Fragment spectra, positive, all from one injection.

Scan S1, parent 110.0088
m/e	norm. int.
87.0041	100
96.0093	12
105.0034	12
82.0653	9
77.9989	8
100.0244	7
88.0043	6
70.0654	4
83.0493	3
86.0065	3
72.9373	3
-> Probably not a sample metabolite as such: magnesium adduct ion, MgC3H4NO2+. Estimated probability 0.94. Retention 8 s.

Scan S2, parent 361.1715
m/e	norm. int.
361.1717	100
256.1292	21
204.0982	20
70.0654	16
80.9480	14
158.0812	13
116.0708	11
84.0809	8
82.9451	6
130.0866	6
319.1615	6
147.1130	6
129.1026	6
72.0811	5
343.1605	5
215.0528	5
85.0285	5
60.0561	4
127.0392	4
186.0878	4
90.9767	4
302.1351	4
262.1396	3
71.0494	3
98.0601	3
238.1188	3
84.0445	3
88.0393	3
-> C14H25N4O7+; most likely C14H24N4O7 as [M+H]+. No structure assigned. Estimated probability 0.71. Retention 18 s.
Peaks: 361.1717 precursor | 343.1605 C14H23N4O6+ | 319.1615 C12H23N4O6+ | 302.1351 C12H20N3O6+ | 262.1396 C10H20N3O5+ | 256.1292 C11H18N3O4+ | 238.1188 C11H16N3O3+ | 204.0982 C7H14N3O4+ | 186.0878 C7H12N3O3+ | 158.0812 C7H12NO3+ | 147.1130 C6H15N2O2+ | 130.0866 C6H12NO2+ | 129.1026 C6H13N2O+ | 127.0392 C6H7O3+ | 116.0708 C5H10NO2+ | 98.0601 C5H8NO+ | 88.0393 C3H6NO2+ | 85.0285 C4H5O2+ | 84.0809 C5H10N+ | 84.0445 C4H6NO+ | 72.0811 C4H10N+ | 71.0494 C4H7O+ | 70.0654 C4H8N+
Possible structures for C14H24N4O7 [M+H]+ (probability): CC(=O)NC(CCCN=C1NC(=O)C(CC(O)C(O)CO)N1)C(=O)O (in silico) (0.16) | none of these (0.84)

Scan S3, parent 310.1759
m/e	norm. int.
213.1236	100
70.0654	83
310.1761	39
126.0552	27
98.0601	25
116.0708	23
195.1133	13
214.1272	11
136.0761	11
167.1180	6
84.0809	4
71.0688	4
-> [M+H]+ of C15H23N3O4; probably Pro-Pro-Pro, O=C(O)C1CCCN1C(=O)C1CCCN1C(=O)C1CCCN1 or a near isomer. Estimated probability 0.78. Retention 23 s.
Peaks: 310.1761 precursor | 213.1236 C10H17N2O3+ | 195.1133 C10H15N2O2+ | 167.1180 C9H15N2O+ | 136.0761 C8H10NO+ | 126.0552 C6H8NO2+ | 116.0708 C5H10NO2+ | 98.0601 C5H8NO+ | 84.0809 C5H10N+ | 70.0654 C4H8N+
Possible structures for C15H23N3O4 [M+H]+ (probability): Pro-Pro-Pro, O=C(O)C1CCCN1C(=O)C1CCCN1C(=O)C1CCCN1 (0.78) | none of these (0.22)

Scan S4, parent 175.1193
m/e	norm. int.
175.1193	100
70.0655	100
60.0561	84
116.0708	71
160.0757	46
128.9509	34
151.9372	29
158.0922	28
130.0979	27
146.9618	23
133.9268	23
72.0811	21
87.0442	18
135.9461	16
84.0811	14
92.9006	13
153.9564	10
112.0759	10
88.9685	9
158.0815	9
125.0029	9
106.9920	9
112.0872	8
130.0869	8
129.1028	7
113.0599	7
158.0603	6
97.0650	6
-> [M+H]+ of C6H14N4O2, probably Arginine, NC(N)=NCCCC(N)C(=O)O. Estimated probability 0.79. Retention 29 s.
Peaks: 175.1193 precursor | 158.0922 C6H12N3O2+ | 130.0979 C5H12N3O+ | 116.0708 C5H10NO2+ (*CCCC(N)C(=O)O) | 112.0872 C5H10N3+ | 87.0442 C4H7O2+ | 84.0811 C5H10N+ | 72.0811 C4H10N+ | 70.0655 C4H8N+
Possible structures for C6H14N4O2 [M+H]+ (probability): Arginine, NC(N)=NCCCC(N)C(=O)O (0.79) | none of these (0.21)

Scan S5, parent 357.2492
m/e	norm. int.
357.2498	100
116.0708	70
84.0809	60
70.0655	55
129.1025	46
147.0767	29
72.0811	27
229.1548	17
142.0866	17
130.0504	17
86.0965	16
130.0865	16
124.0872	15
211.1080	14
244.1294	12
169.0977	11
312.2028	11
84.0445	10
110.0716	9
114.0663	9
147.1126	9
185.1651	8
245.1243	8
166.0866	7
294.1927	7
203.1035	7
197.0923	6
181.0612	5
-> Tentative composition C17H33N4O4+. A better scan would help confirm this. Estimated probability 0.71. Retention 30 s.
Peaks: 357.2498 precursor | 245.1243 C9H17N4O4+ | 244.1294 C10H18N3O4+ | 229.1548 C11H21N2O3+ | 211.1080 C10H15N2O3+ | 203.1035 C8H15N2O4+ | 197.0923 C9H13N2O3+ | 185.1651 C10H21N2O+ | 181.0612 C8H9N2O3+ | 169.0977 C8H13N2O2+ | 166.0866 C9H12NO2+ | 147.1126 C6H15N2O2+ | 147.0767 C5H11N2O3+ | 142.0866 C7H12NO2+ | 130.0865 C6H12NO2+ | 130.0504 C5H8NO3+ | 129.1025 C6H13N2O+ | 124.0872 C6H10N3+ | 116.0708 C5H10NO2+ | 114.0663 C4H8N3O+ | 110.0716 C5H8N3+ | 86.0965 C5H12N+ | 84.0809 C5H10N+ | 84.0445 C4H6NO+ | 72.0811 C4H10N+ | 70.0655 C4H8N+
Possible structures for C17H32N4O4 [M+H]+ (probability): Lys-Leu-Pro, CC(C)CC(NC(=O)C(N)CCCCN)C(=O)N1CCCC1C(=O)O (0.09) | Lys-Ile-Pro, CCC(C)C(NC(=O)C(N)CCCCN)C(=O)N1CCCC1C(=O)O (0.06) | Ile-Lys-Pro, CCC(C)C(N)C(=O)NC(CCCCN)C(=O)N1CCCC1C(=O)O (0.04) | Leu-Lys-Pro, CC(C)CC(N)C(=O)NC(CCCCN)C(=O)N1CCCC1C(=O)O (0.04) | none of these (0.77)

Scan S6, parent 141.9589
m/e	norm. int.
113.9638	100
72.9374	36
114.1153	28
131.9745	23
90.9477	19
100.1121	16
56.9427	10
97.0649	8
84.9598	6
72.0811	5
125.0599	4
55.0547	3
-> Likely inorganic or metal-containing ion. Estimated probability 0.80. Retention 31 s.

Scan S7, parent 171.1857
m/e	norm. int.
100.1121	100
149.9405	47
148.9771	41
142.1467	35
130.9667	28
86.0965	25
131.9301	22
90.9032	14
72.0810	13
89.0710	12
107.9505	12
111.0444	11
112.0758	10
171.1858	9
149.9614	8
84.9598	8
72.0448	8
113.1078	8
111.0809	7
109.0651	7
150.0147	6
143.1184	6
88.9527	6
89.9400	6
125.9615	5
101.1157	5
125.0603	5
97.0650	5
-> C10H23N2+; most likely C10H22N2 as [M+H]+. No structure assigned. Retention 36 s.

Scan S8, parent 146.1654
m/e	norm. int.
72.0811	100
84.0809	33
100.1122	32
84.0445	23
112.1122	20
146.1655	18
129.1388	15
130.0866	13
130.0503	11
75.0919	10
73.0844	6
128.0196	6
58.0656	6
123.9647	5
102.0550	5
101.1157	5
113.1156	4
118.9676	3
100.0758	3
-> [M+H]+ of C7H19N3, probably spermidine, NCCCCNCCCN. Likely class: Organonitrogen compounds. Estimated probability 0.74. Retention 37 s.
Peaks: 146.1655 precursor | 129.1388 C7H17N2+ | 100.1122 C6H14N+ | 75.0919 C3H11N2+ | 72.0811 C4H10N+ (*CCCCN) | 58.0656 C3H8N+
Possible structures for C7H19N3 [M+H]+ (probability): spermidine, NCCCCNCCCN (0.74) | none of these (0.26)

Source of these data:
Organism or sample type: Mus musculus
Instrument: Q Exactive
Preparation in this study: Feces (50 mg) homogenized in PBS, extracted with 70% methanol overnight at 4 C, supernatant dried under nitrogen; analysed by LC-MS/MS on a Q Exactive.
This injection: material: feces; treatment: mono-colonized with Lactobacillus plantarum
Data set: Mono-Colonized GF Reporter Mice
MassIVE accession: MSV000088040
